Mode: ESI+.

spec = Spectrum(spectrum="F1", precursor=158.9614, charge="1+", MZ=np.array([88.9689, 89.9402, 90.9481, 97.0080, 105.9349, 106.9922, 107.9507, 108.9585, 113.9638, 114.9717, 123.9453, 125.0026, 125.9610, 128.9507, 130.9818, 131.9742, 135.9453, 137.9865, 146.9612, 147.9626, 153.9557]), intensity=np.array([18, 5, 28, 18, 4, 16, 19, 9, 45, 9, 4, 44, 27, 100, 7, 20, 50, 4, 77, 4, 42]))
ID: Reads as inorganic or metal-containing ion. tR 0.7 min.

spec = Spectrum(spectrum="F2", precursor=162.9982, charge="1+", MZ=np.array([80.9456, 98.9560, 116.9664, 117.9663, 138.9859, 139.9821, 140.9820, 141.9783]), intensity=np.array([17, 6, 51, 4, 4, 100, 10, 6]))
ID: Reads as inorganic or metal-containing ion. tR 0.7 min.

spec = Spectrum(spectrum="F3", precursor=222.1124, charge="1+", MZ=np.array([79.0551, 84.9609, 87.0451, 89.0609, 91.0554, 93.0707, 100.1064, 103.0765, 114.9488, 115.9411, 119.0493, 121.0660, 132.9598, 135.0454, 155.9746, 156.9844, 159.9710, 163.0387, 165.0568, 174.9946, 176.9826, 177.9560, 178.1225, 179.1280, 187.1010, 199.9979, 200.9718, 222.1120]), intensity=np.array([4, 6, 4, 13, 8, 7, 3, 8, 5, 4, 46, 6, 6, 7, 52, 15, 5, 25, 17, 5, 6, 30, 42, 4, 4, 4, 44, 100]), assignment=["C6H7+", "", "C4H7O2+", "", "C7H7+", "C7H9+", "", "C5H11O2+", "", "", "C8H7O+", "C8H9O+", "", "C8H7O2+ (loss of C4H9NO)", "", "", "", "C9H7O3+ (loss of C3H9N)", "C9H9O3+ (loss of C3H7N)", "", "", "", "C11H16NO+ (loss of CO2)", "", "", "", "", "C12H16NO3+ (precursor)"])
ID: Ion formula C12H16NO3+; adduct and structure open. tR 0.6 min.

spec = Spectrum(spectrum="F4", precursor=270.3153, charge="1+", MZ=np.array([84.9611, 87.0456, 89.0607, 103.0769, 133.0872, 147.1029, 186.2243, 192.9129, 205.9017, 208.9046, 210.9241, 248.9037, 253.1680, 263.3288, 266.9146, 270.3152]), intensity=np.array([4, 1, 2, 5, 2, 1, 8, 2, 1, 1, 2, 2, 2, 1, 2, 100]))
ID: Tentative composition C18H40N+. tR 0.7 min.

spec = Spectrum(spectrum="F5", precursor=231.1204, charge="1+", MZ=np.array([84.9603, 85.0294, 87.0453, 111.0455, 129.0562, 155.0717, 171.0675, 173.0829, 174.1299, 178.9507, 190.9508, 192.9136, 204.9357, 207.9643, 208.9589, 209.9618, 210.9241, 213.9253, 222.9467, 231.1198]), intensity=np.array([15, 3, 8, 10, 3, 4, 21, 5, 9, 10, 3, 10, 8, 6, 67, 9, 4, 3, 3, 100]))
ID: Ion formula C9H20NaO5+; adduct and structure open. Another ion of the same compound would help confirm this. tR 0.7 min.

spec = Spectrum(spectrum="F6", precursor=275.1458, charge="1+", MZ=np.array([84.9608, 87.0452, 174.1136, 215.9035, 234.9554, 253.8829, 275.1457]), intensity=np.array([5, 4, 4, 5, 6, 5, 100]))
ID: Tentative composition C11H24NaO6+. Another ion of the same compound would help confirm this. tR 0.7 min.

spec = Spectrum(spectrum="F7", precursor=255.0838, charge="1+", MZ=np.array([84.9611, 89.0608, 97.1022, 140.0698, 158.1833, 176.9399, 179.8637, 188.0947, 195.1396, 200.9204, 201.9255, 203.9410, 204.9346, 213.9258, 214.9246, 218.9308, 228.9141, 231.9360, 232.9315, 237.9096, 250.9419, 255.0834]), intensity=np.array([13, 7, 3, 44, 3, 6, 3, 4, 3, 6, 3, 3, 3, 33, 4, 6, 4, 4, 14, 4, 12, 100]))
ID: Small ions: 97.1022 C7H13+, 89.0608 C4H9O2+. Commonly read as 89.0608 (polyethylene glycol unit), though other structures fit. tR 0.6 min.

spec = Spectrum(spectrum="F8", precursor=302.1960, charge="1+", MZ=np.array([81.0712, 84.0820, 85.0661, 102.0917, 123.1170, 145.0514, 162.0782, 202.1071, 203.1135, 226.8969, 302.1956]), intensity=np.array([3, 3, 4, 37, 12, 13, 17, 62, 6, 4, 100]), assignment=["C6H9+", "C5H10N+", "C5H9O+", "C5H12NO+", "C9H15+", "C6H9O4+", "C6H12NO4+", "C9H16NO4+", "", "", "C15H28NO5+ (precursor)"])
ID: Tentatively CC1(C)CC(O)CC(C)(C)N1CCOC(=O)CCC(=O)O (C15H27NO5, [M+H]+). tR 0.6 min.
Possible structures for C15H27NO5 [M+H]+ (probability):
CC1(C)CC(O)CC(C)(C)N1CCOC(=O)CCC(=O)O (0.52)
not listed (0.48)

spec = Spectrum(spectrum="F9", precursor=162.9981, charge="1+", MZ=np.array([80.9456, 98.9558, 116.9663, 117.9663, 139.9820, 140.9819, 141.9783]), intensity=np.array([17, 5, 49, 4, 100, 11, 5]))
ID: Reads as inorganic or metal-containing ion. tR 0.6 min.

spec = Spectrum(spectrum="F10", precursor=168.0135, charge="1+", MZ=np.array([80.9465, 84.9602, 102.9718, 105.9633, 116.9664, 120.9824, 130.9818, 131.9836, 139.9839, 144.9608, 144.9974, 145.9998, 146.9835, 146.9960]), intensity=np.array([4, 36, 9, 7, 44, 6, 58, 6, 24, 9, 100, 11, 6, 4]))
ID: Reads as inorganic or metal-containing ion. This scan alone may not settle the call. tR 0.6 min.

spec = Spectrum(spectrum="F11", precursor=194.1176, charge="1+", MZ=np.array([89.0602, 107.0494, 109.9602, 116.9664, 130.9836, 133.0860, 135.0440, 136.0475, 141.9705, 142.9803, 144.9975, 170.9731, 172.9548, 172.9948, 194.1174]), intensity=np.array([16, 3, 3, 3, 3, 4, 52, 5, 3, 2, 5, 5, 2, 7, 100]), assignment=["", "C7H7O+ (loss of C4H9NO)", "", "", "", "", "C8H7O2+ (loss of C3H9N)", "", "", "", "", "", "", "", "C11H16NO2+ (precursor)"])
ID: Tentative composition C11H16NO2+. tR 0.6 min.

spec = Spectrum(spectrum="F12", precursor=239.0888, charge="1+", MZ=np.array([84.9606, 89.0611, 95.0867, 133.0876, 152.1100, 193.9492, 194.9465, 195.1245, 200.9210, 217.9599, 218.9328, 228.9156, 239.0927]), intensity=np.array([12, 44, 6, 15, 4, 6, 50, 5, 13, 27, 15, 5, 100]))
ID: Small ions: 95.0867 C7H11+, 89.0611 C4H9O2+. Commonly read as 89.0611 (polyethylene glycol unit), though other structures fit. tR 0.7 min.

spec = Spectrum(spectrum="F13", precursor=450.2333, charge="1+", MZ=np.array([111.0443, 155.0701, 156.0734, 173.0809, 217.1071, 389.1793, 433.2062, 434.2104]), intensity=np.array([11, 100, 9, 18, 17, 10, 82, 23]), assignment=["C6H7O2+", "C8H11O3+", "", "C8H13O4+", "C10H17O5+", "C18H29O9+ (loss of C2H7NO)", "C20H33O10+ (loss of NH3)", ""])
ID: [M+NH4]+ of C20H32O10, probably 1,4,7,14,17,20-hexaoxacyclohexacosane-8,13,21,26-tetrone, O=C1CCCCC(=O)OCCOCCOC(=O)CCCCC(=O)OCCOCCO1. tR 0.6 min.
Possible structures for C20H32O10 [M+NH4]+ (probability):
1,4,7,14,17,20-hexaoxacyclohexacosane-8,13,21,26-tetrone, O=C1CCCCC(=O)OCCOCCOC(=O)CCCCC(=O)OCCOCCO1 (0.74)
not listed (0.26)

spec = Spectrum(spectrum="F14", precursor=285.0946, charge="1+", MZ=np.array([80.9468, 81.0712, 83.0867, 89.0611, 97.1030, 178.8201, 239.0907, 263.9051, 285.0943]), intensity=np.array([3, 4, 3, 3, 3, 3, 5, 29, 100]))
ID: Tentative composition C11H18NaO7+. Another ion of the same compound would help confirm this. tR 0.6 min.

spec = Spectrum(spectrum="F15", precursor=389.1805, charge="1+", MZ=np.array([83.0505, 101.0614, 111.0443, 113.0610, 127.0756, 129.0562, 149.0233, 155.0701, 156.0757, 167.0361, 173.0808, 217.1069, 389.1804]), intensity=np.array([8, 5, 17, 5, 6, 5, 91, 100, 10, 9, 31, 19, 43]), assignment=["C5H7O+", "C5H9O2+", "C6H7O2+", "C6H9O2+", "C7H11O2+", "C6H9O3+", "C8H5O3+", "C8H11O3+", "", "C8H7O4+", "C8H13O4+", "C10H17O5+", "C18H29O9+ (precursor)"])
ID: Tentatively 1,4,7,14,17-pentaoxacyclotricosane-8,13,18,23-tetrone, O=C1CCCCC(=O)OCCOC(=O)CCCCC(=O)OCCOCCO1 (C18H28O9, [M+H]+). tR 0.6 min.
Possible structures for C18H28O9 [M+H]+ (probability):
1,4,7,14,17-pentaoxacyclotricosane-8,13,18,23-tetrone, O=C1CCCCC(=O)OCCOC(=O)CCCCC(=O)OCCOCCO1 (0.65)
not listed (0.35)

spec = Spectrum(spectrum="F16", precursor=178.1226, charge="1+", MZ=np.array([88.0229, 91.0547, 119.0493, 120.0543, 121.0663, 128.9880, 132.1033, 155.9744, 156.9833, 172.9527, 174.9847, 178.1224]), intensity=np.array([3, 13, 45, 3, 2, 2, 3, 4, 2, 7, 19, 100]), assignment=["", "C7H7+ (loss of C4H9NO)", "C8H7O+ (loss of C3H9N)", "", "C8H9O+ (loss of C3H7N)", "", "", "", "", "", "", "C11H16NO+ (precursor)"])
ID: Ion formula C11H16NO+; adduct and structure open. This scan alone may not settle the call. tR 0.7 min.

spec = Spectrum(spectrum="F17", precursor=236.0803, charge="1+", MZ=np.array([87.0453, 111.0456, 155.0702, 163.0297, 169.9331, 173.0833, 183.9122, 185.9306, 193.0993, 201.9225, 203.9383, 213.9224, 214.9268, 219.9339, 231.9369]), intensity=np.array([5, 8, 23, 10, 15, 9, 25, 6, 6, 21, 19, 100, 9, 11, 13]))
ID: Small ions: 111.0456 C6H7O2+, 87.0453 C4H7O2+. tR 0.6 min.

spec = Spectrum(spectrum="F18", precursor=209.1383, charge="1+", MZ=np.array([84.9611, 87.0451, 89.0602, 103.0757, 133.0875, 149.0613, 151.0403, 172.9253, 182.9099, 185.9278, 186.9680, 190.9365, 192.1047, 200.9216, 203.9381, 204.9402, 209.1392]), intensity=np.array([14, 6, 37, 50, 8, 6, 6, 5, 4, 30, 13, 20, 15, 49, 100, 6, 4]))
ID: Ion formula C9H21O5+; adduct and structure open. Much of the strong signal is not assigned to this ion. tR 0.7 min.

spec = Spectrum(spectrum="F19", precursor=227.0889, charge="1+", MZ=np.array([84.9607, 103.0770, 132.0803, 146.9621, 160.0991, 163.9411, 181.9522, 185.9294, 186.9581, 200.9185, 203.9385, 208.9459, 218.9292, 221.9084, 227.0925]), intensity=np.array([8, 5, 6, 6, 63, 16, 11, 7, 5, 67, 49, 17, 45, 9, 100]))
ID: Reads as inorganic or metal-containing ion. tR 0.7 min.

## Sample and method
Organism: Homo sapiens
Mass spectrometer: Q Exactive
Preparation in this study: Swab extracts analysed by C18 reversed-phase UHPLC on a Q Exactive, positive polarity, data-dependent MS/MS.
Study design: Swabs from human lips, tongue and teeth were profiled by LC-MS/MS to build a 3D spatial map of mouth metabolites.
Method: C18 RP-UHPLC, Q Exactive, positive mode
Material: mouth swab
Study: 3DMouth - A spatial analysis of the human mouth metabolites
